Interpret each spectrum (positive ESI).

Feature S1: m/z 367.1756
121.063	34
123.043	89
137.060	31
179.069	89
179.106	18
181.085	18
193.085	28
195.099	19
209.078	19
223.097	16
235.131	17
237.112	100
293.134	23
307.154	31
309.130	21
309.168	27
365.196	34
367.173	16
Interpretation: Best ion formula, uncertain: C17H28NaO7+. This scan alone may not settle the call. Elutes at 10.0 min.
Assigned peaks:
- 367.173 precursor
- 309.130 C14H22NaO6+
- 307.154 C17H23O5+
- 293.134 C14H22NaO5+
- 235.131 C12H20NaO3+
- 223.097 C12H15O4+
- 209.078 C9H14NaO4+
- 195.099 C9H16NaO3+
- 193.085 C11H13O3+
- 179.106 C11H15O2+
- 137.060 C8H9O2+
- 121.063 C6H10NaO+

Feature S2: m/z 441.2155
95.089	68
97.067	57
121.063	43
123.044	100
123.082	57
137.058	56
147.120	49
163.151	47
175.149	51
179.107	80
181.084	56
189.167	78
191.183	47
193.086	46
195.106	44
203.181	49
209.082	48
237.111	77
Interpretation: Best ion formula, uncertain: C22H33O9+. This scan alone may not settle the call. Much of the strong signal is not assigned to this ion. Elutes at 7.6 min.

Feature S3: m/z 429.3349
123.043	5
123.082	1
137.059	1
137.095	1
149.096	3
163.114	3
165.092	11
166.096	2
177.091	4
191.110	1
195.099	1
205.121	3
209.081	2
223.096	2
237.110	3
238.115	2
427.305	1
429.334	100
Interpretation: Best ion formula, uncertain: C28H45O3+. This spectrum alone may not be enough to confirm it. Elutes at 9.8 min.
Assigned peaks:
- 429.334 precursor
- 205.121 C13H17O2+
- 177.091 C11H13O2+
- 165.092 C10H13O2+
- 149.096 C10H13O+
- 137.095 C9H13O+
- 137.059 C8H9O2+

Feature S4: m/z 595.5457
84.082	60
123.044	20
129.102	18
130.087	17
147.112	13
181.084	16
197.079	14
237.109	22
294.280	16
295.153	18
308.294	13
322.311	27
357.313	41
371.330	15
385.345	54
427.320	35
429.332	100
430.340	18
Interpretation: The ion is C36H71N2O4+. Elutes at 9.9 min.

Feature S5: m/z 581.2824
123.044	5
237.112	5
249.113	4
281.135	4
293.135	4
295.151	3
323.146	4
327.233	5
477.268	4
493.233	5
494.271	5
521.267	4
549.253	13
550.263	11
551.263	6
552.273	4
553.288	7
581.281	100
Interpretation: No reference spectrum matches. No confident formula. Precursor loses CO to 553.288, CH4O to 549.253. Elutes at 8.4 min.

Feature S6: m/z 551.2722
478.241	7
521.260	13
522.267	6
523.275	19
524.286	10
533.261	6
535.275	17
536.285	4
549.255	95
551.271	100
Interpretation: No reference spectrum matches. Candidate ion formulas, none certain: C26H39N4O9+ (score 0.15, explains 80%); C29H40N2NaO7+ (score 0.12, explains 87%). Precursor loses CO to 523.275, CH2O to 521.260. Elutes at 7.9 min.

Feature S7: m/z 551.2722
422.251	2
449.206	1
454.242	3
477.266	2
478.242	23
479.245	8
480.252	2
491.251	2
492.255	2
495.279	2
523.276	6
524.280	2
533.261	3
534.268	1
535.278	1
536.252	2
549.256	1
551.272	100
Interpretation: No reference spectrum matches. No confident formula. Precursor loses H2O to 533.261, CO to 523.276. Elutes at 7.7 min.

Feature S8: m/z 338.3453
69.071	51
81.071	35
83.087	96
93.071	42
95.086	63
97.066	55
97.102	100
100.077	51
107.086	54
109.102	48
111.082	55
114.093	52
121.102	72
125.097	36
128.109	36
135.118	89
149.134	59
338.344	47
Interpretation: Tentatively the lipid FA 22:1 amide (C22H43NO, [M+H]+). Elutes at 9.1 min.
Assigned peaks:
- 338.344 precursor
- 149.134 C11H17+
- 135.118 C10H15+
- 125.097 C8H13O+
- 121.102 C9H13+
- 111.082 C7H11O+
- 109.102 C8H13+
- 107.086 C8H11+
- 100.077 C5H10NO+
- 97.102 C7H13+
- 97.066 C6H9O+
- 95.086 C7H11+
- 93.071 C7H9+
- 83.087 C6H11+
- 81.071 C6H9+
- 69.071 C5H9+

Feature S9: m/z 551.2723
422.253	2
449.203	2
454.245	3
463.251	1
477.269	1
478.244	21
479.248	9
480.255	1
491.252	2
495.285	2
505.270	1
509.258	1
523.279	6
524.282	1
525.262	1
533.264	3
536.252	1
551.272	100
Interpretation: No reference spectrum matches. Candidate ion formulas, none certain: C26H39N4O9+ (score 0.22, explains 93%). Precursor loses H2O to 533.264, CO to 523.279. Elutes at 7.7 min.

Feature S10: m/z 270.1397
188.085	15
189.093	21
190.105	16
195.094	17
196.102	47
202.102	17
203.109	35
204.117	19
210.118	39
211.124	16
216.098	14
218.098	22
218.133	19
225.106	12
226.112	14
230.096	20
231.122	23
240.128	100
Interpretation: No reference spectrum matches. No confident formula. Precursor loses CH2O to 240.128, C2H4O2 to 210.118. Elutes at 7.9 min.

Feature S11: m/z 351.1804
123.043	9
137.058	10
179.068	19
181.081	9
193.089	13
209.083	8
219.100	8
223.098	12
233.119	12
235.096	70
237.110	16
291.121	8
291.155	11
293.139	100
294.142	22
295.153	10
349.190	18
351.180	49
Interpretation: Ion C17H28NaO6+, likely [M+Na]+ of C17H28O6; structure open. Elutes at 9.7 min.

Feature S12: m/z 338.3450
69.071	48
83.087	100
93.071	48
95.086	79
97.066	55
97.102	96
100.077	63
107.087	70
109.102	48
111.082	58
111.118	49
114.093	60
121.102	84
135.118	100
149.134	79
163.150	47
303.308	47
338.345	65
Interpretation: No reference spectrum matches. No confident formula. Precursor loses H2O + NH3 to 303.308. Fragments with one fitting formula: 121.102 C9H13+, 114.093 C6H12NO+, 111.118 C8H15+, 111.082 C7H11O+, 109.102 C8H13+, 107.087 C8H11+, 100.077 C5H10NO+, 97.102 C7H13+, 97.066 C6H9O+, 95.086 C7H11+, 83.087 C6H11+, 69.071 C5H9+. Elutes at 9.1 min.

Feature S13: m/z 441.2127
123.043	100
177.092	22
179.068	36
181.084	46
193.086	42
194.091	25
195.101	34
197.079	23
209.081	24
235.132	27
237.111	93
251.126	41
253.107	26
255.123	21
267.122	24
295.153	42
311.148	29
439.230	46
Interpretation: Ion C20H34NaO9+, likely [M+Na]+ of C20H34O9; structure open. This scan alone may not settle the call. Elutes at 10.1 min.
Assigned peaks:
- 255.123 C13H19O5+
- 253.107 C13H17O5+
- 209.081 C11H13O4+
- 197.079 C8H14NaO4+
- 195.101 C11H15O3+
- 193.086 C11H13O3+
- 181.084 C8H14NaO3+
- 179.068 C8H12NaO3+
- 177.092 C11H13O2+

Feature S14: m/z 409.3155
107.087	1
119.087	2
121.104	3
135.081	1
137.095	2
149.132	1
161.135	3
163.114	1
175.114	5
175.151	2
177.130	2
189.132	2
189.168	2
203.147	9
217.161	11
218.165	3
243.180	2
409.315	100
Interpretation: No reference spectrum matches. No confident formula. Fragments with one fitting formula: 149.132 C11H17+, 119.087 C9H11+. Elutes at 7.7 min.

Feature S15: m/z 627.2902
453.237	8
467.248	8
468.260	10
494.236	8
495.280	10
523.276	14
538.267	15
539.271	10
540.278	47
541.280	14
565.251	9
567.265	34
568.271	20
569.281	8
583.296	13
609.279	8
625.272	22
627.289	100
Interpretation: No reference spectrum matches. Candidate ion formulas, none certain: C27H47O16+ (score 0.42, explains 95%); C28H43N4O12+ (score 0.10, explains 100%). Precursor loses H2O to 609.279. Elutes at 7.9 min.

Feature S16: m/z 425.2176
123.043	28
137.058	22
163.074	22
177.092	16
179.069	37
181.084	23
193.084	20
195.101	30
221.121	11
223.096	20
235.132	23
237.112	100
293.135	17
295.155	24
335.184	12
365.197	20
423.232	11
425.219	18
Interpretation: Ion C20H34NaO8+, likely [M+Na]+ of C20H34O8; structure open. Elutes at 9.8 min.
Assigned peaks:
- 425.219 precursor
- 295.155 C16H23O5+
- 293.135 C14H22NaO5+
- 223.096 C12H15O4+
- 193.084 C9H14NaO3+
- 181.084 C8H14NaO3+
- 177.092 C11H13O2+
- 163.074 C8H12NaO2+
- 137.058 C6H10NaO2+

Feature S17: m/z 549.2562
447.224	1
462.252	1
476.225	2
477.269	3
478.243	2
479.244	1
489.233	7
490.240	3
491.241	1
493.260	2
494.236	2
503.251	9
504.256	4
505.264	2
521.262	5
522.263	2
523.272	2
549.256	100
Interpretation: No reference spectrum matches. Candidate ion formulas, none certain: C26H37N4O9+ (score 0.19, explains 83%). Precursor loses CO to 521.262, CO2 to 505.264, CH2O2 to 503.251, C2H4O2 to 489.233. Elutes at 8.3 min.

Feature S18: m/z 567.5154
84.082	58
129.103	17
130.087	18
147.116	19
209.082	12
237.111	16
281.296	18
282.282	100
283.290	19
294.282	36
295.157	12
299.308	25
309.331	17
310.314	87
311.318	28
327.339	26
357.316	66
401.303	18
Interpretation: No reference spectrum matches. No confident formula. Fragments with one fitting formula: 130.087 C6H12NO2+, 84.082 C5H10N+. Possible markers: 84.082 (lysine or pipecolate immonium). Elutes at 9.4 min.

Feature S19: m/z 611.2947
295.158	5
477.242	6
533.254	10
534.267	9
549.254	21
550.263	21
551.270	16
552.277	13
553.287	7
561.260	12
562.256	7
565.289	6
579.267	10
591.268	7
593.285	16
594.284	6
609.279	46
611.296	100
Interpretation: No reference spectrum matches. No confident formula. Precursor loses H2O to 593.285, CH4O to 579.267, CH2O2 to 565.289. Elutes at 7.9 min.

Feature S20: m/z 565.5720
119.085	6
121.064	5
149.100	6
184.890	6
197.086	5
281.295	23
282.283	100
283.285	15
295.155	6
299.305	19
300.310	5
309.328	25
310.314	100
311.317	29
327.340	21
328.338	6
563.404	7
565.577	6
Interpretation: Best ion formula, uncertain: C36H73N2O2+. This scan alone may not settle the call. Much of the strong signal is not assigned to this ion. Elutes at 9.2 min.

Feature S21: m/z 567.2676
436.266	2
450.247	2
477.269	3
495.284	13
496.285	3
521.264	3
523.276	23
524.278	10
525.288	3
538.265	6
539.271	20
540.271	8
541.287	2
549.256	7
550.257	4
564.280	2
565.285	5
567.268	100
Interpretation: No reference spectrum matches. Candidate ion formulas, none certain: C29H40N2NaO8+ (score 0.62, explains 63%); C35H39N2O3S+ (score 0.35, explains 67%). If right, neutral C29H40N2O8, [M+Na]+. Under C29H40N2NaO8+: peaks explained: 549.256 C29H38N2NaO7+, 539.271 C28H40N2NaO7+, 523.276 C28H40N2NaO6+, 521.264 C28H38N2NaO6+, 436.266 C24H38NO6+. Precursor loses H2O to 549.256, CO to 539.271, CO2 to 523.276, CH2O2 to 521.264. Elutes at 7.8 min.

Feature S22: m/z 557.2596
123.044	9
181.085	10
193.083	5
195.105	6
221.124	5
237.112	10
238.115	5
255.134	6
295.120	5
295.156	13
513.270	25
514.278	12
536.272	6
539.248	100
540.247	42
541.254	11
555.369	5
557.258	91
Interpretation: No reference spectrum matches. No confident formula. Precursor loses H2O to 539.248, CO2 to 513.270. Elutes at 8.2 min.

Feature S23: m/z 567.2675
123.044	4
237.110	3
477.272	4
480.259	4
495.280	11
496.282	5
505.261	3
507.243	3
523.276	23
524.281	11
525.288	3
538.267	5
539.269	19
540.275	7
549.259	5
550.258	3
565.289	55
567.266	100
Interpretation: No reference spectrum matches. No confident formula. Precursor loses H2O to 549.259, CO2 to 523.276. Elutes at 7.9 min.

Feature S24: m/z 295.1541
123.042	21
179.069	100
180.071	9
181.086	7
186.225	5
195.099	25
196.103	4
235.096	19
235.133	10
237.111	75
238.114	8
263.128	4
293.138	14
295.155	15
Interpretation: Best ion formula, uncertain: C14H24NaO5+. Elutes at 9.6 min.
Assigned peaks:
- 295.155 precursor
- 263.128 C13H20NaO4+
- 235.133 C14H19O3+
- 235.096 C11H16NaO4+
- 195.099 C9H16NaO3+
- 181.086 C10H13O3+
- 179.069 C8H12NaO3+
Chance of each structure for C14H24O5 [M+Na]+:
- 1,2-bis[(4S)-2,2-dimethyl-1,3-dioxolan-4-yl]but-3-en-2-ol, C=CC(O)(CC1COC(C)(C)O1)C1COC(C)(C)O1 (16%)
- none of these (84%)

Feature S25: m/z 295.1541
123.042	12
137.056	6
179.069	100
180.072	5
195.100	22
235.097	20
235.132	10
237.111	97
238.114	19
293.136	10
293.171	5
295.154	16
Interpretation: Best ion formula, uncertain: C14H24NaO5+. Elutes at 10.1 min.
Assigned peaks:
- 295.154 precursor
- 195.100 C9H16NaO3+
- 179.069 C8H12NaO3+
Chance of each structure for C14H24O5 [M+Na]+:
- 1,2-bis[(4S)-2,2-dimethyl-1,3-dioxolan-4-yl]but-3-en-2-ol, C=CC(O)(CC1COC(C)(C)O1)C1COC(C)(C)O1 (16%)
- none of these (84%)

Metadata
Sample origin: Ceratotherium simum simum
Acquired on: maXis
Preparation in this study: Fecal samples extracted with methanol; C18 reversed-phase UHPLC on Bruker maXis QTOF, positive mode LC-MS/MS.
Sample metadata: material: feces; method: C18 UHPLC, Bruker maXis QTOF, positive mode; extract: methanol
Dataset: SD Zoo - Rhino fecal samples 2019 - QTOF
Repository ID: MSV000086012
